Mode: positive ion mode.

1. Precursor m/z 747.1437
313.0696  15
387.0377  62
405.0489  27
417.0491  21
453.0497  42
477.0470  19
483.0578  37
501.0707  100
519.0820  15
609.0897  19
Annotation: Candidate ion formulas, none certain: C22H39N2O22S2+ (score 0.11, explains 100%). Retention 4.5 min.

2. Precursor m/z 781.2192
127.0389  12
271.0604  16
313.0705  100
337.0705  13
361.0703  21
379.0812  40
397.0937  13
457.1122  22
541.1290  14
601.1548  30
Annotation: Ion formula probably C35H41O20+. (p = 0.80). Retention 4.5 min.
Peak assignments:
- 127.0389: C6H7O3+
- 271.0604: C15H11O5+
- 313.0705: C17H13O6+
- 337.0705: C19H13O6+
- 361.0703: C21H13O6+
- 379.0812: C21H15O7+
- 397.0937: C21H17O8+
- 457.1122: C23H21O10+
- 601.1548: C29H29O14+ (loss of C6H12O6)

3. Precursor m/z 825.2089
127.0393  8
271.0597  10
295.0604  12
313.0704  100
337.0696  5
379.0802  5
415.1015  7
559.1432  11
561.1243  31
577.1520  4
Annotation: C36H41O22+; most likely C36H40O22 as [M+H]+. No structure assigned. Likely class: Flavonoids. (p = 0.87). Retention 4.5 min.
Peak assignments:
- 127.0393: C6H7O3+
- 271.0597: C15H11O5+
- 295.0604: C17H11O5+
- 313.0704: C17H13O6+
- 337.0696: C19H13O6+
- 379.0802: C21H15O7+
- 415.1015: C21H19O9+
- 559.1432: C27H27O13+
- 561.1243: C26H25O14+

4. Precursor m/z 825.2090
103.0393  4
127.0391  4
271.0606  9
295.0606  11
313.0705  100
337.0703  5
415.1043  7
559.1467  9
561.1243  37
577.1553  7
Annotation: C36H41O22+; most likely C36H40O22 as [M+H]+. No structure assigned. Likely class: Flavonoids. (p = 0.87). Retention 4.5 min.
Peak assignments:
- 103.0393: C4H7O3+
- 127.0391: C6H7O3+
- 271.0606: C15H11O5+
- 295.0606: C17H11O5+
- 313.0705: C17H13O6+
- 337.0703: C19H13O6+
- 415.1043: C21H19O9+
- 559.1467: C27H27O13+
- 561.1243: C26H25O14+
- 577.1553: C27H29O14+

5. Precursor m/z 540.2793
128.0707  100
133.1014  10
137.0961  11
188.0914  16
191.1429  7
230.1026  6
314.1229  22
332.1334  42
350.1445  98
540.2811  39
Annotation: Candidate ion formulas, none certain: C27H42NO10+ (score 0.61, explains 95%). Assuming C27H42NO10+: assigned ions: 350.1445 C14H24NO9+, 332.1334 C14H22NO8+, 314.1229 C14H20NO7+, 230.1026 C10H16NO5+, 191.1429 C13H19O+, 188.0914 C8H14NO4+, 137.0961 C9H13O+, 133.1014 C10H13+. Retention 4.5 min.

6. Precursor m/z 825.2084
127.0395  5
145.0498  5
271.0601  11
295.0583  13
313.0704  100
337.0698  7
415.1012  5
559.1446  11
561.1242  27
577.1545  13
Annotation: C36H41O22+; most likely C36H40O22 as [M+H]+. No structure assigned. (p = 0.87). Retention 4.6 min.
Peak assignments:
- 127.0395: C6H7O3+
- 145.0498: C6H9O4+
- 271.0601: C15H11O5+
- 313.0704: C17H13O6+
- 337.0698: C19H13O6+
- 415.1012: C21H19O9+
- 559.1446: C27H27O13+
- 561.1242: C26H25O14+
- 577.1545: C27H29O14+

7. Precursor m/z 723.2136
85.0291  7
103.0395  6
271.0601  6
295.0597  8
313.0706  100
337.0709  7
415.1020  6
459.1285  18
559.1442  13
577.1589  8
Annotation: C33H39O18+; most likely C33H38O18 as [M+H]+. No structure assigned. This scan alone may not settle the call. (p = 0.82). Retention 4.6 min.
Peak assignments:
- 85.0291: C4H5O2+
- 103.0395: C4H7O3+
- 271.0601: C15H11O5+
- 295.0597: C17H11O5+
- 313.0706: C17H13O6+
- 337.0709: C19H13O6+
- 415.1020: C21H19O9+
- 459.1285: C23H23O10+
- 559.1442: C27H27O13+ (loss of C6H12O5)

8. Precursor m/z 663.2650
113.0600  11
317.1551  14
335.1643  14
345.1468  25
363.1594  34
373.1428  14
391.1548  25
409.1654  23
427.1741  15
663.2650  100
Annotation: C33H43O14+; most likely C33H42O14 as [M+H]+. No structure assigned. (p = 0.90). Retention 4.7 min.
Peak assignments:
- 113.0600: C6H9O2+
- 317.1551: C22H21O2+
- 335.1643: C22H23O3+
- 363.1594: C23H23O4+
- 391.1548: C24H23O5+
- 409.1654: C24H25O6+
- 427.1741: C24H27O7+
- 663.2650: C33H43O14+ precursor

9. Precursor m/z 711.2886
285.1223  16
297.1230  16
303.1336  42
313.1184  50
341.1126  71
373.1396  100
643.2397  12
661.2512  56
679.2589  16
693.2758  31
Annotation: Ion formula probably C35H43N4O12+. (p = 0.52). Retention 4.7 min.
Peak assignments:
- 285.1223: C16H17N2O3+
- 297.1230: C17H17N2O3+
- 303.1336: C16H19N2O4+
- 313.1184: C17H17N2O4+
- 341.1126: C18H17N2O5+
- 373.1396: C19H21N2O6+
- 643.2397: C34H35N4O9+ (loss of CH8O3)
- 661.2512: C34H37N4O10+ (loss of CH6O2)
- 679.2589: C34H39N4O11+ (loss of CH4O)
- 693.2758: C35H41N4O11+ (loss of H2O)

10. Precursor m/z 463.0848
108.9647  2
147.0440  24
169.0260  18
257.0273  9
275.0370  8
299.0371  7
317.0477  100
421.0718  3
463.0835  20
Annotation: Candidate ion formulas, none certain: C19H20NaO12+ (score 0.81, explains 89%). The first would be C19H20O12 as [M+Na]+. Assuming C19H20NaO12+: peaks explained: 317.0477 C10H14NaO10+, 299.0371 C10H12NaO9+, 275.0370 C8H12NaO9+, 257.0273 C8H10NaO8+, 169.0260 C9H6NaO2+, 147.0440 C9H7O2+. Retention 4.7 min.

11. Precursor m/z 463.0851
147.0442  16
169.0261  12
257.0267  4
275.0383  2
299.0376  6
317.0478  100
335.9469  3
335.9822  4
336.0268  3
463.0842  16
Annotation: Ion formula probably C21H19O12+. This scan alone may not settle the call. Retention 4.8 min.

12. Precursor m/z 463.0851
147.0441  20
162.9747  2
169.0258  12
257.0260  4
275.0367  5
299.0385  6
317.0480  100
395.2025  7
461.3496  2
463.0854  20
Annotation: Ion formula probably C21H19O12+. This scan alone may not settle the call. Retention 4.8 min.

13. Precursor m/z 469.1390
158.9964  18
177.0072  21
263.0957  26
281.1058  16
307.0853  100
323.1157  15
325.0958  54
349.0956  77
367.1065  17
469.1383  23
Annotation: Precursor loses C6H10O5 to 307.0853. Candidate ion formulas, none certain: C19H25N4O8S+ (score 0.19, explains 87%). Retention 4.8 min.

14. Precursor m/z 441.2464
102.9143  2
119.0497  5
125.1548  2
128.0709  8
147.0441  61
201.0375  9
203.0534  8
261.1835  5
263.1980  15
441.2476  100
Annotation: C21H38NaO8+; most likely C21H38O8 as [M+Na]+. No structure assigned. This scan alone may not settle the call. (p = 0.92). Retention 4.9 min.
Peak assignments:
- 119.0497: C8H7O+
- 147.0441: C9H7O2+
- 201.0375: C6H10NaO6+
- 203.0534: C6H12NaO6+
- 261.1835: C15H26NaO2+ (loss of C6H12O6)
- 263.1980: C15H28NaO2+ (loss of C6H10O6)
- 441.2476: C21H38NaO8+ precursor

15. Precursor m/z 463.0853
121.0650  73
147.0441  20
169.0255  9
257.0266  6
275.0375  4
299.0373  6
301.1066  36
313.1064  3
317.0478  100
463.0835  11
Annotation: Ion formula probably C21H19O12+. This scan alone may not settle the call. (p = 0.76). Retention 4.9 min.
Peak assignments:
- 121.0650: C8H9O+
- 147.0441: C9H7O2+
- 301.1066: C17H17O5+ (loss of C4H2O7)
- 463.0835: C21H19O12+ precursor
Ranked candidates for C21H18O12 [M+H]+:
- 0.11 Scutellarein-7-glucuronide, O=C(O)C1OC(Oc2cc3oc(-c4ccc(O)cc4)cc(=O)c3c(O)c2O)C(O)C(O)C1O
- 0.03 O=C(O)C1OC(Oc2c(-c3ccc(O)c(O)c3)oc3cccc(O)c3c2=O)C(O)C(O)C1O
- 0.86 other

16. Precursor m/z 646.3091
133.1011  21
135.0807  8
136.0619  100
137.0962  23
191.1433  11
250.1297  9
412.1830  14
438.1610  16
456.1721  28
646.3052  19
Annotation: Ion formula probably C31H44N5O10+. (p = 0.81). Retention 4.9 min.
Peak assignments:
- 133.1011: C10H13+
- 135.0807: C9H11O+
- 136.0619: C5H6N5+
- 137.0962: C9H13O+
- 191.1433: C13H19O+
- 412.1830: C17H26N5O7+
- 438.1610: C18H24N5O8+
- 456.1721: C18H26N5O9+ (loss of C13H18O)
- 646.3052: C31H44N5O10+ precursor

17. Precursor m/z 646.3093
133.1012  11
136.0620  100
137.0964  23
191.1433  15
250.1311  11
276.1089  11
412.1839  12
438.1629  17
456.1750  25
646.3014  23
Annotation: Ion formula probably C31H44N5O10+. (p = 0.81). Retention 4.9 min.
Peak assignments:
- 133.1012: C10H13+
- 136.0620: C5H6N5+
- 137.0964: C9H13O+
- 191.1433: C13H19O+
- 250.1311: C11H16N5O2+
- 412.1839: C17H26N5O7+
- 438.1629: C18H24N5O8+
- 646.3014: C31H44N5O10+ precursor

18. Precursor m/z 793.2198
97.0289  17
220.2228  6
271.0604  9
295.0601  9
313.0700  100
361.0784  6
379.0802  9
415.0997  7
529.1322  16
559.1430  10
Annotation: Ion formula probably C36H41O20+. (p = 0.64). Retention 5.0 min.
Peak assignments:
- 97.0289: C5H5O2+
- 271.0604: C15H11O5+
- 295.0601: C17H11O5+
- 313.0700: C17H13O6+
- 361.0784: C14H17O11+
- 379.0802: C21H15O7+
- 529.1322: C26H25O12+
- 559.1430: C27H27O13+

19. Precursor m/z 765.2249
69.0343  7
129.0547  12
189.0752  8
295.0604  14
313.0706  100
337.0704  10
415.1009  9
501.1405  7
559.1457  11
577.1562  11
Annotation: C35H41O19+; most likely C35H40O19 as [M+H]+. No structure assigned. (p = 0.90). Retention 5.0 min.
Peak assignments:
- 69.0343: C4H5O+
- 129.0547: C6H9O3+
- 189.0752: C8H13O5+
- 295.0604: C17H11O5+
- 313.0706: C17H13O6+
- 337.0704: C19H13O6+
- 415.1009: C21H19O9+
- 501.1405: C25H25O11+
- 559.1457: C27H27O13+
- 577.1562: C27H29O14+ (loss of C8H12O5)

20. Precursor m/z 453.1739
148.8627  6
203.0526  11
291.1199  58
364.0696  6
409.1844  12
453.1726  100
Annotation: Ion formula probably C20H30NaO10+. (p = 0.84). Retention 5.0 min.
Peak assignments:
- 203.0526: C6H12NaO6+
- 291.1199: C14H20NaO5+ (loss of C6H10O5)
- 409.1844: C19H30NaO8+ (loss of CO2)
- 453.1726: C20H30NaO10+ precursor
Ranked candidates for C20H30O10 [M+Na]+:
- 0.26 CC=C1C(OC2OC(CO)C(O)C(O)C2O)OC=C(C(C)=O)C1CC(=O)OCCC
- 0.74 other

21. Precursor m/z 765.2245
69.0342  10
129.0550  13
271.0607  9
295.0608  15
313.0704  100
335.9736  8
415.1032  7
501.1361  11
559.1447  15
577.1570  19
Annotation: C35H41O19+; most likely C35H40O19 as [M+H]+. No structure assigned. (p = 0.88). Retention 5.1 min.
Peak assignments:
- 69.0342: C4H5O+
- 129.0550: C6H9O3+
- 271.0607: C15H11O5+
- 295.0608: C17H11O5+
- 313.0704: C17H13O6+
- 415.1032: C21H19O9+
- 559.1447: C27H27O13+
- 577.1570: C27H29O14+ (loss of C8H12O5)

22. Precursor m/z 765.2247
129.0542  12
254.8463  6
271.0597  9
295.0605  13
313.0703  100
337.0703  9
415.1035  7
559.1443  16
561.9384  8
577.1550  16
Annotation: C35H41O19+; most likely C35H40O19 as [M+H]+. No structure assigned. (p = 0.87). Retention 5.1 min.
Peak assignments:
- 129.0542: C6H9O3+
- 271.0597: C15H11O5+
- 295.0605: C17H11O5+
- 313.0703: C17H13O6+
- 337.0703: C19H13O6+
- 415.1035: C21H19O9+
- 559.1443: C27H27O13+
- 577.1550: C27H29O14+ (loss of C8H12O5)

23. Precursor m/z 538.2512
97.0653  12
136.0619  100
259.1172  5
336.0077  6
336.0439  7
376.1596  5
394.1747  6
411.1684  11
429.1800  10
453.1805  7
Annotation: Small ions: 136.0619 C5H6N5+, 97.0653 C6H9O+. Commonly read as 136.0619 (protonated adenine), though other structures fit. Retention 5.1 min.

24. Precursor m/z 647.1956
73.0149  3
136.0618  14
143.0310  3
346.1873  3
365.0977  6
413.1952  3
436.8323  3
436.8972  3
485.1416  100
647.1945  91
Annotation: Ion formula probably C29H36NaO15+. (p = 0.79). Retention 5.1 min.
Peak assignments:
- 485.1416: C23H26NaO10+ (loss of C6H10O5)
- 647.1945: C29H36NaO15+ precursor

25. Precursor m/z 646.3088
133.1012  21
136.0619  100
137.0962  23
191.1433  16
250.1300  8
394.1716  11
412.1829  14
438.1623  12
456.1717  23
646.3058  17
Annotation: Ion formula probably C31H44N5O10+. (p = 0.81). Retention 5.1 min.
Peak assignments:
- 133.1012: C10H13+
- 136.0619: C5H6N5+
- 137.0962: C9H13O+
- 191.1433: C13H19O+
- 412.1829: C17H26N5O7+
- 438.1623: C18H24N5O8+
- 456.1717: C18H26N5O9+ (loss of C13H18O)
- 646.3058: C31H44N5O10+ precursor

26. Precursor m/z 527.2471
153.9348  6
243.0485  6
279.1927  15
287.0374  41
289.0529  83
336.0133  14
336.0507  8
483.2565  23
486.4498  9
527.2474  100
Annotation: C24H40NaO11+; most likely C24H40O11 as [M+Na]+. No structure assigned. (p = 0.85). Retention 5.1 min.
Peak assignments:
- 243.0485: C8H12NaO7+
- 279.1927: C15H28NaO3+
- 287.0374: C9H12NaO9+
- 289.0529: C9H14NaO9+
- 483.2565: C23H40NaO9+ (loss of CO2)
- 527.2474: C24H40NaO11+ precursor

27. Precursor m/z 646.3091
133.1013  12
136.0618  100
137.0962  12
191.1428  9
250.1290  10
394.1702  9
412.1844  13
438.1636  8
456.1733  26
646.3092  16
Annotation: Ion formula probably C31H44N5O10+. (p = 0.81). Retention 5.1 min.
Peak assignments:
- 133.1013: C10H13+
- 136.0618: C5H6N5+
- 137.0962: C9H13O+
- 191.1428: C13H19O+
- 394.1702: C16H28NO10+
- 438.1636: C18H24N5O8+
- 456.1733: C18H26N5O9+ (loss of C13H18O)
- 646.3092: C31H44N5O10+ precursor

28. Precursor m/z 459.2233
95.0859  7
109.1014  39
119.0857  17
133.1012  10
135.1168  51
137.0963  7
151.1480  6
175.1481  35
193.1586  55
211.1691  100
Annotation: [M+H]+ of C22H34O10; a weak lead is CC1=CC(=O)CC(C)(C)C1CCC(C)OC1OC(COC(=O)CC(=O)O)C(O)C(O)C1O or something close to it. (p = 0.70). Retention 5.2 min.
Peak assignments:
- 95.0859: C7H11+
- 109.1014: C8H13+
- 119.0857: C9H11+
- 133.1012: C10H13+
- 135.1168: C10H15+
- 137.0963: C9H13O+
- 151.1480: C11H19+
- 175.1481: C13H19+
- 193.1586: C13H21O+
- 211.1691: C13H23O2+
Ranked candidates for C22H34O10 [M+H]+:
- 0.70 CC1=CC(=O)CC(C)(C)C1CCC(C)OC1OC(COC(=O)CC(=O)O)C(O)C(O)C1O
- 0.30 other

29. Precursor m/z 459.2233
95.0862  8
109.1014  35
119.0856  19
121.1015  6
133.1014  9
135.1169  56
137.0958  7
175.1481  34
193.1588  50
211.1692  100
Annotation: [M+H]+ of C22H34O10; a weak lead is CC1=CC(=O)CC(C)(C)C1CCC(C)OC1OC(COC(=O)CC(=O)O)C(O)C(O)C1O or something close to it. Likely class: Fatty Acyls. (p = 0.70). Retention 5.2 min.
Peak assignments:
- 95.0862: C7H11+
- 109.1014: C8H13+
- 119.0856: C9H11+
- 121.1015: C9H13+
- 133.1014: C10H13+
- 135.1169: C10H15+
- 137.0958: C9H13O+
- 175.1481: C13H19+
- 193.1588: C13H21O+
- 211.1692: C13H23O2+
Ranked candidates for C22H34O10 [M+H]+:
- 0.70 CC1=CC(=O)CC(C)(C)C1CCC(C)OC1OC(COC(=O)CC(=O)O)C(O)C(O)C1O
- 0.30 other

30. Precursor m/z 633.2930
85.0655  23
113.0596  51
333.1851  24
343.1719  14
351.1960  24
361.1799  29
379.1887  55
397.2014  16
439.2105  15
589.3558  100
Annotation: C33H45O12+; most likely C33H44O12 as [M+H]+. No structure assigned. (p = 0.93). Retention 5.3 min.
Peak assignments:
- 85.0655: C5H9O+
- 113.0596: C6H9O2+
- 333.1851: C23H25O2+
- 351.1960: C23H27O3+
- 361.1799: C24H25O3+
- 397.2014: C24H29O5+
- 439.2105: C26H31O6+ (loss of C7H14O6)

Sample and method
Sample origin: Bowiea volubilis
MS platform: Orbitrap Fusion
Material: leaf
Setting: botanical garden, adult live plants
Dataset: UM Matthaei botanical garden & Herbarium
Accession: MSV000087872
